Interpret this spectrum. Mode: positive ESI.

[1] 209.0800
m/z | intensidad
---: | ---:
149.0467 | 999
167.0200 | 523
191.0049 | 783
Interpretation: Tentative composition C11H13O4+. This scan alone may not settle the call. Some main peaks are unassigned, so the spectrum may be mixed. Eluted at 642 s.

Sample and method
Organism: Homo sapiens
Instrument: LTQ Velos ETD
This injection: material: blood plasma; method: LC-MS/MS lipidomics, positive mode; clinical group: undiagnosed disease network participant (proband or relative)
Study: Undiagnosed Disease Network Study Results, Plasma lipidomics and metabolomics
